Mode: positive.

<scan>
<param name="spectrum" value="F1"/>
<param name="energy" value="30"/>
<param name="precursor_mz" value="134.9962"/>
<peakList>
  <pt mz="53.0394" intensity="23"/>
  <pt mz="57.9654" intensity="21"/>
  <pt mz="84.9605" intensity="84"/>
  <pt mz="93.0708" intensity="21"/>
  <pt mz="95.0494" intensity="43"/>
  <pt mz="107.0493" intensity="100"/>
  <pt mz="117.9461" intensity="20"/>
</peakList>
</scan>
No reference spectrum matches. No confident formula. Elutes at 25.5 min.

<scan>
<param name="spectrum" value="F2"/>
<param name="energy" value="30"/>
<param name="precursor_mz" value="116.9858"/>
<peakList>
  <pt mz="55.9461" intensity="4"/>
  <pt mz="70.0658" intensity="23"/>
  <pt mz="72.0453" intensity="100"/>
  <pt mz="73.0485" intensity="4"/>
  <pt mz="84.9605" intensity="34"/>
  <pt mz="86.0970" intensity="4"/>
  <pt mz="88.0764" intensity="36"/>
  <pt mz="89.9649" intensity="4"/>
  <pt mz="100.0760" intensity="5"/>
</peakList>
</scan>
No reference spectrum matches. No confident formula. Mass differences fit CH4O to 84.9605. Elutes at 25.5 min.

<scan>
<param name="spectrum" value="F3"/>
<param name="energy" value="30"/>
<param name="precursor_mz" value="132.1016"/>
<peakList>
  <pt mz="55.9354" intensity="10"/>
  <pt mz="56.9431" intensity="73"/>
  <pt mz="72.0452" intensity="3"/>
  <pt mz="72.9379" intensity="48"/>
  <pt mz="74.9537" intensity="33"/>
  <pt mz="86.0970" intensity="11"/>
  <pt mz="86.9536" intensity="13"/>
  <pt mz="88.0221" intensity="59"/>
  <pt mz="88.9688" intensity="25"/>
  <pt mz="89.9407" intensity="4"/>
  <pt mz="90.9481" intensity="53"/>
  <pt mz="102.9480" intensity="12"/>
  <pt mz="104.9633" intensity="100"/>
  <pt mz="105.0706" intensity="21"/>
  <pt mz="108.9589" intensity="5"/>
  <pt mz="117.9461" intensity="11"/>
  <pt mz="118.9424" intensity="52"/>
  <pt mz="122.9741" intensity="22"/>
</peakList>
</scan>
Composition C6H14NO2+; not identified further. Some main peaks are unassigned, so the spectrum may be mixed. Elutes at 25.5 min.

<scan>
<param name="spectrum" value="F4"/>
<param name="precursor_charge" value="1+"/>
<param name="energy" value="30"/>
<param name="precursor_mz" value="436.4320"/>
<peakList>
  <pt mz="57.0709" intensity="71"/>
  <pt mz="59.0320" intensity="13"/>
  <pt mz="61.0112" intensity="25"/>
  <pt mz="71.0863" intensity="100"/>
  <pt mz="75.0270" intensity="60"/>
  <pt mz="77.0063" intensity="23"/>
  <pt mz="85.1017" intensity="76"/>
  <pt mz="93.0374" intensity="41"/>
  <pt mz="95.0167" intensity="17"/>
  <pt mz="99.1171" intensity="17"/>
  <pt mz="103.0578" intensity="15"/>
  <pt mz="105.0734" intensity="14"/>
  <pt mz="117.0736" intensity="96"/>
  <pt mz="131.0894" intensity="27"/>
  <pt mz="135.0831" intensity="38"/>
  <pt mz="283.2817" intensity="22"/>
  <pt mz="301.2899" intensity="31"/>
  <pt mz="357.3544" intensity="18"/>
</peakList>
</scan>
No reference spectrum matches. No confident formula. Small ions: 99.1171 C7H15+, 85.1017 C6H13+, 71.0863 C5H11+. Elutes at 25.5 min.

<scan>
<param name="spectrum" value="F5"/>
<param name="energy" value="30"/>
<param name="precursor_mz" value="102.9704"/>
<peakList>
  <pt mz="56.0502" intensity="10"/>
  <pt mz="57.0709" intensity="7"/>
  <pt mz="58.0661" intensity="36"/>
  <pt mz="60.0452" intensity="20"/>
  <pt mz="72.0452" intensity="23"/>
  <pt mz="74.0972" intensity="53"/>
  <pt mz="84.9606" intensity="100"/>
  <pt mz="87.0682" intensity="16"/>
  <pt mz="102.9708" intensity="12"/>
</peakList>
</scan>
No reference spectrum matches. No confident formula. Mass differences fit H2O to 84.9606. Elutes at 25.5 min.

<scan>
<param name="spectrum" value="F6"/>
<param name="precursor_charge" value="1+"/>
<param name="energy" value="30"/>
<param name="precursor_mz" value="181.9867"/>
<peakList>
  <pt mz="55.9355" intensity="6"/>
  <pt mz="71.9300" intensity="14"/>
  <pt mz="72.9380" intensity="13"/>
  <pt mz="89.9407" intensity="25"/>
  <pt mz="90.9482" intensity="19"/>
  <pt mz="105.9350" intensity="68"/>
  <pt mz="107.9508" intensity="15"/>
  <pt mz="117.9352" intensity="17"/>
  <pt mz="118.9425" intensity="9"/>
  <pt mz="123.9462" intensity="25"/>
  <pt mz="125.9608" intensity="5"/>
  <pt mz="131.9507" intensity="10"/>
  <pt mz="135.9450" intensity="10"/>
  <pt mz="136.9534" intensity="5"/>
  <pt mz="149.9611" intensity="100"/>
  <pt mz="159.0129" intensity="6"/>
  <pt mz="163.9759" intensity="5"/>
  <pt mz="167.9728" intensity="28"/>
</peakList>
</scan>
Reads as inorganic or metal-containing ion. Elutes at 25.5 min.

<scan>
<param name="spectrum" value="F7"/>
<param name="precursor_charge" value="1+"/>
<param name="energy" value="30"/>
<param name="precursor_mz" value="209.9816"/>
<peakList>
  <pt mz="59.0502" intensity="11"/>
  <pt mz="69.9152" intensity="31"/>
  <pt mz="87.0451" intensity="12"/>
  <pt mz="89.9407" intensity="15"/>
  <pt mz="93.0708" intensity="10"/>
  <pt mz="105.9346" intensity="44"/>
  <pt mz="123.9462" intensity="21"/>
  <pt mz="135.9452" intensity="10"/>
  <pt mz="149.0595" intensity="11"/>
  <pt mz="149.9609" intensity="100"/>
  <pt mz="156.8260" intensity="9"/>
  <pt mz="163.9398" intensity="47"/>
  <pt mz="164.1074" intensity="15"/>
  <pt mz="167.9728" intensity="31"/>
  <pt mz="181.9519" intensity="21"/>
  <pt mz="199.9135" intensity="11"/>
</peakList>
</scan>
Reads as inorganic or metal-containing ion. Elutes at 25.5 min.

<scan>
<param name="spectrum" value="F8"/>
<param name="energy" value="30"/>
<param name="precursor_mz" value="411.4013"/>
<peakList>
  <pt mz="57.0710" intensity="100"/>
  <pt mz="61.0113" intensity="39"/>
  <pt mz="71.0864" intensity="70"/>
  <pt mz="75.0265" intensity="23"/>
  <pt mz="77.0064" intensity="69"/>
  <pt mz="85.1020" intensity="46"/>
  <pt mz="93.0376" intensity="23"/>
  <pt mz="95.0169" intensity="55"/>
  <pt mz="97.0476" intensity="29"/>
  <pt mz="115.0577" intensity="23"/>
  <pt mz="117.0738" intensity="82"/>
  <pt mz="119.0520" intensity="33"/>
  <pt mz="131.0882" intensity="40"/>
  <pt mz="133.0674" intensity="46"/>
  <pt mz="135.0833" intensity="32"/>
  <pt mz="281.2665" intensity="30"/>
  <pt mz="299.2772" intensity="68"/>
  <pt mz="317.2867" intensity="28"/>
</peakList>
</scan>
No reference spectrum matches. No confident formula. Small ions: 85.1020 C6H13+, 71.0864 C5H11+. Elutes at 25.5 min.

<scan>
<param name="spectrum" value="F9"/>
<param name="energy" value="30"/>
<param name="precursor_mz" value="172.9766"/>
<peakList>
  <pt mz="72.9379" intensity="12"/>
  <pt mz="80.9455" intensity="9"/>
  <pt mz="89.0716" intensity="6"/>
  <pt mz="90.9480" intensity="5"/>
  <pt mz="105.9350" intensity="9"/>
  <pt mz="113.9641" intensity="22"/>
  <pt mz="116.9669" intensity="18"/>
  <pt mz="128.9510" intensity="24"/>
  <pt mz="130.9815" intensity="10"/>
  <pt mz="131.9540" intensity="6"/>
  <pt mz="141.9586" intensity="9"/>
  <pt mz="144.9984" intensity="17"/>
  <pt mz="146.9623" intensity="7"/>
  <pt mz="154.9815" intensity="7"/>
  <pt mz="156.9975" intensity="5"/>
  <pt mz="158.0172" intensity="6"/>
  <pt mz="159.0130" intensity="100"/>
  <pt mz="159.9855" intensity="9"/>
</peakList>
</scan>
Reads as inorganic or metal-containing ion. Elutes at 25.5 min.

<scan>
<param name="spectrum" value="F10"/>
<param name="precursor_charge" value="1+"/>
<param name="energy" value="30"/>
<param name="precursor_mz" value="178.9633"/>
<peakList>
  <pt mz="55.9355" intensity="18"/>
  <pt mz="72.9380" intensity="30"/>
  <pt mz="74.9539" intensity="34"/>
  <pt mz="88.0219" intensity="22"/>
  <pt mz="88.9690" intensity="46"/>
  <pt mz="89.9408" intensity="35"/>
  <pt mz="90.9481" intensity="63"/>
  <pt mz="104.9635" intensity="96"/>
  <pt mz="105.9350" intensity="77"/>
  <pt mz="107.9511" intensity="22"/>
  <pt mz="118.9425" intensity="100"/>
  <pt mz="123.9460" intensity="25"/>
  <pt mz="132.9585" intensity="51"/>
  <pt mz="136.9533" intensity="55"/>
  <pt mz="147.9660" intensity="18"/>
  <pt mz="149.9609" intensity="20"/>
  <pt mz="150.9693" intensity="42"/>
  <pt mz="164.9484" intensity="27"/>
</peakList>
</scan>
Reads as inorganic or metal-containing ion. Elutes at 25.5 min.

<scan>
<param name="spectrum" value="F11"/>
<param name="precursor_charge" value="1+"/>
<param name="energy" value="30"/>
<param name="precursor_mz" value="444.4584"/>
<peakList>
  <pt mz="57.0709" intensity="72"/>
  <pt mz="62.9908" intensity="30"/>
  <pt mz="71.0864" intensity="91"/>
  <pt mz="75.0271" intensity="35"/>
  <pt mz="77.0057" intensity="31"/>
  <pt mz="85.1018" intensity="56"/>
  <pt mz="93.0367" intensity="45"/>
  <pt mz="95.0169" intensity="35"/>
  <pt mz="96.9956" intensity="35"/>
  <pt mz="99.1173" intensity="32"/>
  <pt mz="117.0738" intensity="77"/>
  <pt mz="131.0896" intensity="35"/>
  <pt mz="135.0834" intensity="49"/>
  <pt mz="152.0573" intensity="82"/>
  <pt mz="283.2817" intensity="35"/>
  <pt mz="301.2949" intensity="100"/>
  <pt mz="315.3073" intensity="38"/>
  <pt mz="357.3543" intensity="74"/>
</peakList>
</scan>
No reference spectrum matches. No confident formula. Small ions: 99.1173 C7H15+, 85.1018 C6H13+. Elutes at 25.5 min.

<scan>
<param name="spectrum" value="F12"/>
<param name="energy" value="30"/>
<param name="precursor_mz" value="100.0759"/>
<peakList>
  <pt mz="53.9579" intensity="1"/>
  <pt mz="55.0552" intensity="11" label="C4H7+ (loss of CH3NO)"/>
  <pt mz="56.0503" intensity="2" label="C3H6N+ (loss of C2H4O)"/>
  <pt mz="58.0295" intensity="4" label="C2H4NO+ (loss of C3H6)"/>
  <pt mz="59.0498" intensity="1" label="C3H7O+ (loss of C2H3N)"/>
  <pt mz="69.0342" intensity="2" label="C4H5O+ (loss of CH5N)"/>
  <pt mz="70.0657" intensity="1" label="C4H8N+ (loss of CH2O)"/>
  <pt mz="71.0499" intensity="3" label="C4H7O+ (loss of CH3N)"/>
  <pt mz="72.0452" intensity="2" label="C3H6NO+ (loss of C2H4)"/>
  <pt mz="81.0707" intensity="3"/>
  <pt mz="82.0664" intensity="2" label="C5H8N+ (loss of H2O)"/>
  <pt mz="83.0862" intensity="16"/>
  <pt mz="100.0760" intensity="100" label="precursor"/>
</peakList>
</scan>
Best ion formula, uncertain: C5H10NO+. Elutes at 25.5 min.

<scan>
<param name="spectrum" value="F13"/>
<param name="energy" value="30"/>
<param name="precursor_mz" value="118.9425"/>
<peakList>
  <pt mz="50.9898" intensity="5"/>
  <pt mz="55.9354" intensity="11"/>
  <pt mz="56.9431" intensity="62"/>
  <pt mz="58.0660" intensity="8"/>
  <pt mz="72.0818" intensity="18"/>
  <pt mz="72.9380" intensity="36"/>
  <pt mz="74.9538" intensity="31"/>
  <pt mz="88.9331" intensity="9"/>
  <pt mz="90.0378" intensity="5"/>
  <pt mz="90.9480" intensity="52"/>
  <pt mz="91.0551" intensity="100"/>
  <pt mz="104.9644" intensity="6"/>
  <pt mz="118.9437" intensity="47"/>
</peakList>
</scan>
Likely iron adduct ion: FeCH3O3+. Elutes at 25.5 min.

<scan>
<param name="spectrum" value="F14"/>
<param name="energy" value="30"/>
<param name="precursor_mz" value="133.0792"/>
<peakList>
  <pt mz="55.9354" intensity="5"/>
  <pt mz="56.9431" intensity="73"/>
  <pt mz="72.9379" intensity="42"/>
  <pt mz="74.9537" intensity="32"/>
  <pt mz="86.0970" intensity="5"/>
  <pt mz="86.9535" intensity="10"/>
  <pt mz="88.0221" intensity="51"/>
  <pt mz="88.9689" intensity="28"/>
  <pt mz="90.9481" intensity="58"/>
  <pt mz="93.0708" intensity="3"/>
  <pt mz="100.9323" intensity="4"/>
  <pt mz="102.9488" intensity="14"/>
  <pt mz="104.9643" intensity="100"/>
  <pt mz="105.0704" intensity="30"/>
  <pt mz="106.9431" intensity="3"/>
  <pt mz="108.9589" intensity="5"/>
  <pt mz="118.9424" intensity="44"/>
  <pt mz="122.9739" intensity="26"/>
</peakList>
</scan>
Best ion formula, uncertain: C5H13N2S+. Some main peaks are unassigned, so the spectrum may be mixed. The spectrum may be mixed. Elutes at 25.5 min.

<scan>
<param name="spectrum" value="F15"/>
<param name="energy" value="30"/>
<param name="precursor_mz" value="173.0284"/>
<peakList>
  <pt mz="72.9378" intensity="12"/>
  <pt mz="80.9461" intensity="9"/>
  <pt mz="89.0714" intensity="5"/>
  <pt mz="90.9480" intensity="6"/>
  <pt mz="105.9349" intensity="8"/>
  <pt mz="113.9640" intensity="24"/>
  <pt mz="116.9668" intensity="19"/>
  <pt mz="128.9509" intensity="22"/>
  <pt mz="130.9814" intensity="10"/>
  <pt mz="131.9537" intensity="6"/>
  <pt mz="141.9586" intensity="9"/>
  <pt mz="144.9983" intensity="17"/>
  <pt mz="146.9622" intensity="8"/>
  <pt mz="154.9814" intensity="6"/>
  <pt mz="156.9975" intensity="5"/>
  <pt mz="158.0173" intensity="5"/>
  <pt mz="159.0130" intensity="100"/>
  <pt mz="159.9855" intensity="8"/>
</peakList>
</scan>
Reads as inorganic or metal-containing ion. Elutes at 25.5 min.

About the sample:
Species: Homo sapiens
Acquired on: Agilent 6545 QTOF
Preparation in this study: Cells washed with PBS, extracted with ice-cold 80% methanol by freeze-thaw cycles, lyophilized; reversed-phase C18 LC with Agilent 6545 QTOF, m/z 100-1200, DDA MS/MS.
This injection: genotype: control (empty vector); extract: 80% methanol; strain: MDA-MB-231; material: breast cancer cells; chromatography: Reversed phase; Agilent InfityLab Poroshell 120 SB-C18 (100 x 2.1mm, 2.7um)
Data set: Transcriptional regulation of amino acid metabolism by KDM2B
